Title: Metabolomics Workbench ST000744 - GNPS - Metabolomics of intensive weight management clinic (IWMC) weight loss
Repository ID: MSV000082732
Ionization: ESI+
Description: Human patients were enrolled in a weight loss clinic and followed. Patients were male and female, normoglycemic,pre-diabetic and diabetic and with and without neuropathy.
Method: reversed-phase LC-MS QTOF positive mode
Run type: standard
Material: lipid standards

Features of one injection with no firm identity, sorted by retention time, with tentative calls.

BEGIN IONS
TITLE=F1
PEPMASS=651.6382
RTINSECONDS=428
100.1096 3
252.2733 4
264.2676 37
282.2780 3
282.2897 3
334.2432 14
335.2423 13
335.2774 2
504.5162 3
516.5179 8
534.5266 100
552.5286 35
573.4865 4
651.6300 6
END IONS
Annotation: Ranked ion formulas (unconfirmed): C41H83N2O3+ 0.22.

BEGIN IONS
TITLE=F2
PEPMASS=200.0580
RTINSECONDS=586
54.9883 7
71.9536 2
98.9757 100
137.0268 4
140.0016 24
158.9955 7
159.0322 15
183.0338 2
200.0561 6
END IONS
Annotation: Probably not a sample metabolite as such: calcium adduct ion, CaC7H14NO3+.

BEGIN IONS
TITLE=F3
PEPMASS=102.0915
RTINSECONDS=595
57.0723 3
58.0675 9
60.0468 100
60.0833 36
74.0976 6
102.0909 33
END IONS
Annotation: Best ion formula, uncertain: C5H12NO+.

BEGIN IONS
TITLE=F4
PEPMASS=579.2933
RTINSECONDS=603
301.1404 100 C16H22NaO4+
579.2922 21 C32H44NaO8+ precursor
END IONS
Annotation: [2M+Na]+ of C16H22O4; probably Dibutyl phthalate, CCCCOC(=O)c1ccccc1C(=O)OCCCC or a near isomer. This ion alone may not settle the call.

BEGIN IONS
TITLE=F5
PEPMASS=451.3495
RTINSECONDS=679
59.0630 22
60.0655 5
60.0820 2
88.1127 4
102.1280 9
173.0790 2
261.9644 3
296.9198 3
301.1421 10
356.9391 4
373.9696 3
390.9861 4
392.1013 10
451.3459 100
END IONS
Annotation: Low-mass fragments fit 102.1280 C6H16N+, 88.1127 C5H14N+.

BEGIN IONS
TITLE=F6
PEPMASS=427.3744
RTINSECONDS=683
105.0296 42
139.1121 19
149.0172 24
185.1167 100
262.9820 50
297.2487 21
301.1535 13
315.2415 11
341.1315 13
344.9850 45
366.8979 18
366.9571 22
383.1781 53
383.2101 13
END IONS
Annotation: Low-mass fragments fit 139.1121 C9H15O+.
